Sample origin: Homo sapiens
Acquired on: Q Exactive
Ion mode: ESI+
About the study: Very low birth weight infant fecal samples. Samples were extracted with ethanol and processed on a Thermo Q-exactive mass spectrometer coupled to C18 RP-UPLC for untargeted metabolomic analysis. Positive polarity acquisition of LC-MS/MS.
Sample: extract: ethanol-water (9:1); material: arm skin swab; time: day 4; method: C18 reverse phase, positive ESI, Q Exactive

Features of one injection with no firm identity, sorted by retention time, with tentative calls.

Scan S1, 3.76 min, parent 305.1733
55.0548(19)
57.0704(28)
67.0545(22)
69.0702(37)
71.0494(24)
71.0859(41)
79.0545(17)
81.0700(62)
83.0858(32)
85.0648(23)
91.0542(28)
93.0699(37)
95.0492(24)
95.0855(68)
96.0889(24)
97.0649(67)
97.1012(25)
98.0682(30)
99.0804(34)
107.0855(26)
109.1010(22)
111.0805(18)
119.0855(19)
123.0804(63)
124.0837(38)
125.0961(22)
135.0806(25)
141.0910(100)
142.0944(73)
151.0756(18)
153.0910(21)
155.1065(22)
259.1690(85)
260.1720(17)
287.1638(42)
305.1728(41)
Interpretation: Tentative composition C16H26NaO4+. This ion alone may not settle the call. Estimated probability 0.75.
Peak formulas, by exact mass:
- 55.0548: C4H7+
- 57.0704: C4H9+
- 67.0545: C5H7+
- 69.0702: C5H9+
- 71.0494: C4H7O+
- 71.0859: C5H11+
- 79.0545: C6H7+
- 81.0700: C6H9+
- 83.0858: C6H11+
- 85.0648: C5H9O+
- 91.0542: C7H7+
- 93.0699: C7H9+
- 95.0492: C6H7O+
- 95.0855: C7H11+
- 97.0649: C6H9O+
- 97.1012: C7H13+
- 99.0804: C6H11O+
- 107.0855: C8H11+
- 109.1010: C8H13+
- 111.0805: C7H11O+
- 119.0855: C9H11+
- 135.0806: C9H11O+
- 141.0910: C8H13O2+
- 151.0756: C9H11O2+
- 153.0910: C9H13O2+
- 155.1065: C9H15O2+
- 287.1638: C16H24NaO3+
- 305.1728: C16H26NaO4+ (precursor)

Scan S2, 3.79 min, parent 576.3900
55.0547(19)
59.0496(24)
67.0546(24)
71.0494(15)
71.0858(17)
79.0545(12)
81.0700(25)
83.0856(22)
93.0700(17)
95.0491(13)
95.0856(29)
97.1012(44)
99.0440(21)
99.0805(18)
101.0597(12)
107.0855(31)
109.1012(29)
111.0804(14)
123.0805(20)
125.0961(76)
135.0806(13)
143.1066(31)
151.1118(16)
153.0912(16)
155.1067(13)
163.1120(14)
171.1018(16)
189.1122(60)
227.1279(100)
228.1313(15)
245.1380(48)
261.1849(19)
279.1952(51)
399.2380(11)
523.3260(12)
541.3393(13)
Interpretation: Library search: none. Candidate ion formulas, none certain: C33H54NO7+ (score 0.48, explains 100%). Small ions: 109.1012 C8H13+, 107.0855 C8H11+, 97.1012 C7H13+, 95.0856 C7H11+, 93.0700 C7H9+, 83.0856 C6H11+, 81.0700 C6H9+, 79.0545 C6H7+, 71.0858 C5H11+, 67.0546 C5H7+, 59.0496 C3H7O+, 55.0547 C4H7+.

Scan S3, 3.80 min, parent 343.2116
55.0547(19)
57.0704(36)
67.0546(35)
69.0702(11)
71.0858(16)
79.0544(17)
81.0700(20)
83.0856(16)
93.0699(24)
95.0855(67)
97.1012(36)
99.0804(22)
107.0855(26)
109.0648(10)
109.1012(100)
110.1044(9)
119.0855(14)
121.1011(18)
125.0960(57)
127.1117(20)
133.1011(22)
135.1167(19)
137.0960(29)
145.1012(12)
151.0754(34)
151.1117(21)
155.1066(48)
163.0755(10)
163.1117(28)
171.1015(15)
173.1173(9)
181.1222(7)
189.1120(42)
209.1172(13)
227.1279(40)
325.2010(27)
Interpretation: Likely formula C18H30O6 ([M+H]+, ion C18H31O6+). Estimated probability 0.85.
Peak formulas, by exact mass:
- 55.0547: C4H7+
- 57.0704: C4H9+
- 67.0546: C5H7+
- 69.0702: C5H9+
- 71.0858: C5H11+
- 79.0544: C6H7+
- 81.0700: C6H9+
- 83.0856: C6H11+
- 93.0699: C7H9+
- 95.0855: C7H11+
- 97.1012: C7H13+
- 99.0804: C6H11O+
- 107.0855: C8H11+
- 109.0648: C7H9O+
- 109.1012: C8H13+
- 119.0855: C9H11+
- 127.1117: C8H15O+
- 133.1011: C10H13+
- 135.1167: C10H15+
- 137.0960: C9H13O+
- 145.1012: C11H13+
- 151.0754: C9H11O2+
- 151.1117: C10H15O+
- 155.1066: C9H15O2+
- 163.0755: C10H11O2+
- 163.1117: C11H15O+
- 171.1015: C9H15O3+
- 173.1173: C9H17O3+
- 181.1222: C11H17O2+
- 189.1120: C9H17O4+
- 209.1172: C12H17O3+
- 227.1279: C12H19O4+
- 325.2010: C18H29O5+

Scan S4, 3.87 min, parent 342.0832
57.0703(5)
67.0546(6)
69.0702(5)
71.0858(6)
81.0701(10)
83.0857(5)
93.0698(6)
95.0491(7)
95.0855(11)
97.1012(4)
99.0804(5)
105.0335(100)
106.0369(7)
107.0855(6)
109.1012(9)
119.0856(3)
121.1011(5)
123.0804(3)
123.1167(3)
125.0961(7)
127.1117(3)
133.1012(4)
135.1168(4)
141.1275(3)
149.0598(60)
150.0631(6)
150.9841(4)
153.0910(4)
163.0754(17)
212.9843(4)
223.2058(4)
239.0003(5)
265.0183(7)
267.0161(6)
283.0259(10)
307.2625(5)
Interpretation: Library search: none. Formula: undetermined. Small ions: 109.1012 C8H13+, 107.0855 C8H11+, 95.0855 C7H11+, 93.0698 C7H9+, 81.0701 C6H9+, 71.0858 C5H11+, 67.0546 C5H7+, 57.0703 C4H9+.

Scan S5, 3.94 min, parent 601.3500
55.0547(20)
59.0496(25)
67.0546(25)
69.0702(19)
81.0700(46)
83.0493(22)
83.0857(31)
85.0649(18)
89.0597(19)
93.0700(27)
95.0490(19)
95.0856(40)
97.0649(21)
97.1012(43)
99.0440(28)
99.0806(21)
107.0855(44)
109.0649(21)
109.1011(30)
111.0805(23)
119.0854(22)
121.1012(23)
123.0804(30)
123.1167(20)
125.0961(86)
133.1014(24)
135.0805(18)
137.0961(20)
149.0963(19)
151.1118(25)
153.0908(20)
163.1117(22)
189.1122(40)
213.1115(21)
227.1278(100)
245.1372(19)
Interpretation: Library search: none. Candidate ion formulas, none certain: C31H54O9P+ (score 0.18, explains 100%); C38H49O6+ (score 0.14, explains 100%). Small ions: 133.1014 C10H13+, 123.1167 C9H15+, 119.0854 C9H11+, 109.1011 C8H13+, 107.0855 C8H11+, 97.1012 C7H13+, 95.0856 C7H11+, 93.0700 C7H9+, 89.0597 C4H9O2+, 83.0857 C6H11+, 81.0700 C6H9+, 69.0702 C5H9+, 67.0546 C5H7+, 59.0496 C3H7O+, 55.0547 C4H7+. Often a marker: 89.0597 (polyethylene glycol unit); isomers are possible.

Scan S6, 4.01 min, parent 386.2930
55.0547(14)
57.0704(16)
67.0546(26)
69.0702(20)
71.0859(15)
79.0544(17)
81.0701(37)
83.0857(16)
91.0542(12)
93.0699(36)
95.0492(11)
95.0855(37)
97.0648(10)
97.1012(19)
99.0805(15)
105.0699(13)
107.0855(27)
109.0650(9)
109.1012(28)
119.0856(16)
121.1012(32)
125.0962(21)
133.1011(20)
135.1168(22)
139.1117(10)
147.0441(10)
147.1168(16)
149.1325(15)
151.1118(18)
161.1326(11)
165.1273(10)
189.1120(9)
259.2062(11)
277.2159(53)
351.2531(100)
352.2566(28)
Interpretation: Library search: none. Formula: undetermined. Small ions: 161.1326 C12H17+, 149.1325 C11H17+, 147.1168 C11H15+, 135.1168 C10H15+, 133.1011 C10H13+, 119.0856 C9H11+, 109.1012 C8H13+, 107.0855 C8H11+, 105.0699 C8H9+, 97.1012 C7H13+, 95.0855 C7H11+, 93.0699 C7H9+, 91.0542 C7H7+, 83.0857 C6H11+, 81.0701 C6H9+, 79.0544 C6H7+, 71.0859 C5H11+, 69.0702 C5H9+, 67.0546 C5H7+, 57.0704 C4H9+, 55.0547 C4H7+.

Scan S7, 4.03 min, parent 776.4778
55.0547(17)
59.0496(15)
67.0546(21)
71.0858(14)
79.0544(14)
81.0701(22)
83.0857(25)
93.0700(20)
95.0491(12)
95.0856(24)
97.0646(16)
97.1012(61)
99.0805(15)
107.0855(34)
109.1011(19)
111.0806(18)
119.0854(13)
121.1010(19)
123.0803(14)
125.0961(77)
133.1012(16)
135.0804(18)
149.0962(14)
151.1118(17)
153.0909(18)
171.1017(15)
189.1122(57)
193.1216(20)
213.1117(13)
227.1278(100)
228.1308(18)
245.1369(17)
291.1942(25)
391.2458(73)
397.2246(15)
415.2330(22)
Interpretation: Likely formula C39H66O14 ([M+NH4]+, ion C39H70NO14+). Estimated probability 0.76.
Peak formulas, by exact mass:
- 55.0547: C4H7+
- 59.0496: C3H7O+
- 67.0546: C5H7+
- 71.0858: C5H11+
- 79.0544: C6H7+
- 81.0701: C6H9+
- 83.0857: C6H11+
- 93.0700: C7H9+
- 95.0491: C6H7O+
- 95.0856: C7H11+
- 97.0646: C6H9O+
- 97.1012: C7H13+
- 99.0805: C6H11O+
- 107.0855: C8H11+
- 109.1011: C8H13+
- 111.0806: C7H11O+
- 119.0854: C9H11+
- 133.1012: C10H13+
- 135.0804: C9H11O+
- 149.0962: C10H13O+
- 151.1118: C10H15O+
- 153.0909: C9H13O2+
- 171.1017: C9H15O3+
- 189.1122: C9H17O4+
- 193.1216: C12H17O2+
- 213.1117: C11H17O4+
- 227.1278: C12H19O4+
- 245.1369: C12H21O5+
- 291.1942: C18H27O3+
- 391.2458: C23H35O5+
- 415.2330: C21H35O8+

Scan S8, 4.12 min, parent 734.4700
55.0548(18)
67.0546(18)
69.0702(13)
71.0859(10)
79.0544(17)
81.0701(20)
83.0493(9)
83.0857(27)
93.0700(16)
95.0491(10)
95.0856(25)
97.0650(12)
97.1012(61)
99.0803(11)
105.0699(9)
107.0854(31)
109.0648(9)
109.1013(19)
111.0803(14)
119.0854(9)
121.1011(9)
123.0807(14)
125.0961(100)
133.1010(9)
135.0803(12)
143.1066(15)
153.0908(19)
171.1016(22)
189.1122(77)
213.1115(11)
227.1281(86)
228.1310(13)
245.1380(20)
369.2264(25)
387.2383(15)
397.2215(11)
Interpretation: Tentative composition C34H72NO13S+. This ion alone may not settle the call. Estimated probability 0.62.
Peak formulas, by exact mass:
- 55.0548: C4H7+
- 67.0546: C5H7+
- 69.0702: C5H9+
- 71.0859: C5H11+
- 79.0544: C6H7+
- 81.0701: C6H9+
- 83.0493: C5H7O+
- 83.0857: C6H11+
- 93.0700: C7H9+
- 95.0491: C6H7O+
- 95.0856: C7H11+
- 97.0650: C6H9O+
- 97.1012: C7H13+
- 99.0803: C6H11O+
- 105.0699: C8H9+
- 107.0854: C8H11+
- 109.0648: C7H9O+
- 109.1013: C8H13+
- 111.0803: C7H11O+
- 119.0854: C9H11+
- 133.1010: C10H13+
- 135.0803: C9H11O+
- 143.1066: C8H15O2+
- 153.0908: C9H13O2+
- 171.1016: C9H15O3+
- 189.1122: C9H17O4+
- 213.1115: C11H17O4+
- 227.1281: C12H19O4+
- 245.1380: C12H21O5+
- 387.2383: C20H35O7+

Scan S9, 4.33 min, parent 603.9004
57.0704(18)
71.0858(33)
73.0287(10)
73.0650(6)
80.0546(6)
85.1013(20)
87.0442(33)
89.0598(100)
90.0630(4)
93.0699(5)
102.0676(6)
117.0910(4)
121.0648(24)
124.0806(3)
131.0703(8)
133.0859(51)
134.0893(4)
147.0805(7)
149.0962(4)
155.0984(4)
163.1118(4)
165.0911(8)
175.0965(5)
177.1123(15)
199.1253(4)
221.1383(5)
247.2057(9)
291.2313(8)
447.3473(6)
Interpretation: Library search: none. Formula: undetermined. Small ions: 93.0699 C7H9+, 89.0598 C4H9O2+, 87.0442 C4H7O2+, 85.1013 C6H13+, 73.0287 C3H5O2+, 71.0858 C5H11+, 57.0704 C4H9+. Often a marker: 89.0598 (polyethylene glycol unit); isomers are possible.

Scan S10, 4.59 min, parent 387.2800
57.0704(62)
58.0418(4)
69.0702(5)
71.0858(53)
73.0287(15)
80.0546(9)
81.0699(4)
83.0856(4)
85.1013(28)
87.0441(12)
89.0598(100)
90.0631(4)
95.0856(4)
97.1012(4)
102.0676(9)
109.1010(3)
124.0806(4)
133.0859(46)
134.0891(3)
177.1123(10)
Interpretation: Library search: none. Formula: undetermined. Small ions: 89.0598 C4H9O2+, 87.0441 C4H7O2+, 85.1013 C6H13+, 73.0287 C3H5O2+, 71.0858 C5H11+, 57.0704 C4H9+. Often a marker: 89.0598 (polyethylene glycol unit); isomers are possible.

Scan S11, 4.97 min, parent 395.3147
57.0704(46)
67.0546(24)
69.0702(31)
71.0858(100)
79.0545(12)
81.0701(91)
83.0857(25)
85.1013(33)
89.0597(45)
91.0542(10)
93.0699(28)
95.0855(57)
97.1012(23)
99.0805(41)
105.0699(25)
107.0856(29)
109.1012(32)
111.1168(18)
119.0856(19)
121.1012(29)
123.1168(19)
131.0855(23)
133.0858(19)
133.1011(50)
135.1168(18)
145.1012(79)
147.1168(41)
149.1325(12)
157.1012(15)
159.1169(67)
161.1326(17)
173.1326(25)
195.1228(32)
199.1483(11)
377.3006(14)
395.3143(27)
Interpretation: Likely formula C24H42O4 ([M+H]+, ion C24H43O4+). This scan alone may not settle the call. Estimated probability 0.74.
Peak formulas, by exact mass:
- 57.0704: C4H9+
- 67.0546: C5H7+
- 69.0702: C5H9+
- 71.0858: C5H11+
- 79.0545: C6H7+
- 81.0701: C6H9+
- 83.0857: C6H11+
- 85.1013: C6H13+
- 91.0542: C7H7+
- 93.0699: C7H9+
- 95.0855: C7H11+
- 97.1012: C7H13+
- 99.0805: C6H11O+
- 105.0699: C8H9+
- 107.0856: C8H11+
- 109.1012: C8H13+
- 111.1168: C8H15+
- 119.0856: C9H11+
- 123.1168: C9H15+
- 131.0855: C10H11+
- 133.1011: C10H13+
- 135.1168: C10H15+
- 145.1012: C11H13+
- 147.1168: C11H15+
- 149.1325: C11H17+
- 157.1012: C12H13+
- 159.1169: C12H15+
- 161.1326: C12H17+
- 173.1326: C13H17+
- 199.1483: C15H19+
- 395.3143: C24H43O4+ (precursor)

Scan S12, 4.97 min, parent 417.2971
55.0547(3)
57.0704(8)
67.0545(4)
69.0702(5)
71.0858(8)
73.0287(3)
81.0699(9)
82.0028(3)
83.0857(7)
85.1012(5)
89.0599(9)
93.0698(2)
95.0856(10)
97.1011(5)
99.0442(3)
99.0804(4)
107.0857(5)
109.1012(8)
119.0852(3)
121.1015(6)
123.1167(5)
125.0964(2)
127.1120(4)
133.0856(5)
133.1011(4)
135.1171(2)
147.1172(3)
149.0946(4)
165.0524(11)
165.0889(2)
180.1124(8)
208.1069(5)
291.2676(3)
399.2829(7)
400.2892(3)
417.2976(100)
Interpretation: Likely formula C24H42O4 ([M+Na]+, ion C24H42NaO4+). Estimated probability 0.74.
Peak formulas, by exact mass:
- 55.0547: C4H7+
- 57.0704: C4H9+
- 67.0545: C5H7+
- 69.0702: C5H9+
- 71.0858: C5H11+
- 73.0287: C3H5O2+
- 81.0699: C6H9+
- 83.0857: C6H11+
- 85.1012: C6H13+
- 93.0698: C7H9+
- 95.0856: C7H11+
- 97.1011: C7H13+
- 99.0442: C5H7O2+
- 99.0804: C6H11O+
- 107.0857: C8H11+
- 109.1012: C8H13+
- 119.0852: C9H11+
- 123.1167: C9H15+
- 127.1120: C8H15O+
- 133.1011: C10H13+
- 135.1171: C10H15+
- 147.1172: C11H15+
- 149.0946: C8H14NaO+
- 165.0524: C7H10NaO3+
- 165.0889: C8H14NaO2+
- 417.2976: C24H42NaO4+ (precursor)

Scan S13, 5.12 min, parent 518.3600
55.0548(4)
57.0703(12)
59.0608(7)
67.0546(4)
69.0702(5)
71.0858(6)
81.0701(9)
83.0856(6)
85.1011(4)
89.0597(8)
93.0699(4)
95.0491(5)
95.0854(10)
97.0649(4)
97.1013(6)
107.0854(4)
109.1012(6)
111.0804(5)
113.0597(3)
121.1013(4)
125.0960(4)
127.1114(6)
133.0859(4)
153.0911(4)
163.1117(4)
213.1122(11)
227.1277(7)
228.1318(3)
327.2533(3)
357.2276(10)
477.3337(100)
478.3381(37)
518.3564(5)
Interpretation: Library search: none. Formula: undetermined. Small ions: 109.1012 C8H13+, 97.1013 C7H13+, 95.0854 C7H11+, 89.0597 C4H9O2+, 83.0856 C6H11+, 81.0701 C6H9+, 71.0858 C5H11+, 59.0608 C2H7N2+, 57.0703 C4H9+.

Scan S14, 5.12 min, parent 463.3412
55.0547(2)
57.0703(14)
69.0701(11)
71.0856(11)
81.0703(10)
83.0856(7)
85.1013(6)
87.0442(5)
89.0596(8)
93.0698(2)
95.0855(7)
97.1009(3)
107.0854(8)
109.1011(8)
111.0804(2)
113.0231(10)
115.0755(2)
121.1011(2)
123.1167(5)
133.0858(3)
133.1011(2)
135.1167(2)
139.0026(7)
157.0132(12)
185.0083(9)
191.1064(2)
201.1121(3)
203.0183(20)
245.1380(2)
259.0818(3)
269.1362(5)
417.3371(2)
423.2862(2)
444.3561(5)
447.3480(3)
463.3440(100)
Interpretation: Tentative composition C28H47O5+. Estimated probability 0.73.
Peak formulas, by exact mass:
- 55.0547: C4H7+
- 57.0703: C4H9+
- 69.0701: C5H9+
- 71.0856: C5H11+
- 81.0703: C6H9+
- 83.0856: C6H11+
- 85.1013: C6H13+
- 87.0442: C4H7O2+
- 93.0698: C7H9+
- 95.0855: C7H11+
- 97.1009: C7H13+
- 107.0854: C8H11+
- 109.1011: C8H13+
- 111.0804: C7H11O+
- 113.0231: C5H5O3+
- 115.0755: C6H11O2+
- 123.1167: C9H15+
- 133.1011: C10H13+
- 135.1167: C10H15+
- 157.0132: C6H5O5+
- 191.1064: C12H15O2+
- 201.1121: C10H17O4+
- 245.1380: C12H21O5+
- 417.3371: C27H45O3+
- 463.3440: C28H47O5+ (precursor)

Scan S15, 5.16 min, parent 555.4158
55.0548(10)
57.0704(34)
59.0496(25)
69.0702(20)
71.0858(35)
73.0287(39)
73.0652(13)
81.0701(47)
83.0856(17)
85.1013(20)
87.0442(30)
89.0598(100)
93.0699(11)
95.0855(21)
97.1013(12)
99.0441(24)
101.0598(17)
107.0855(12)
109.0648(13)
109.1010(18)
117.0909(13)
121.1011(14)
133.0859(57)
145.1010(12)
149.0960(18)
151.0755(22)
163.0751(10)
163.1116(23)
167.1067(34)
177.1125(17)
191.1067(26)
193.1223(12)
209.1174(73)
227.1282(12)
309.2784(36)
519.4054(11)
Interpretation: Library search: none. Formula: undetermined. Small ions: 145.1010 C11H13+, 109.1010 C8H13+, 107.0855 C8H11+, 97.1013 C7H13+, 95.0855 C7H11+, 93.0699 C7H9+, 89.0598 C4H9O2+, 87.0442 C4H7O2+, 85.1013 C6H13+, 83.0856 C6H11+, 81.0701 C6H9+, 73.0287 C3H5O2+, 71.0858 C5H11+, 69.0702 C5H9+, 59.0496 C3H7O+, 57.0704 C4H9+, 55.0548 C4H7+. Often a marker: 89.0598 (polyethylene glycol unit); isomers are possible.

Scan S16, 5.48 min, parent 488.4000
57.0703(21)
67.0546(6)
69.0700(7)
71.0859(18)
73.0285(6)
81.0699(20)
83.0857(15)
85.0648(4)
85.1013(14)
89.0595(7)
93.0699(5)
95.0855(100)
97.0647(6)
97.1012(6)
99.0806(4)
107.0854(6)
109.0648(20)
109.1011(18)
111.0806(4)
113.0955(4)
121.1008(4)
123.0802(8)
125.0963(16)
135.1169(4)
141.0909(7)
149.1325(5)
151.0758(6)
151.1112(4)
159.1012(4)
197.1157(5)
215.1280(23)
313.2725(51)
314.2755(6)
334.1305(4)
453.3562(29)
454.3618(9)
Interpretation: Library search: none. Formula: undetermined. Small ions: 109.1011 C8H13+, 107.0854 C8H11+, 97.1012 C7H13+, 95.0855 C7H11+, 89.0595 C4H9O2+, 85.1013 C6H13+, 83.0857 C6H11+, 81.0699 C6H9+, 73.0285 C3H5O2+, 71.0859 C5H11+, 69.0700 C5H9+, 67.0546 C5H7+, 57.0703 C4H9+.
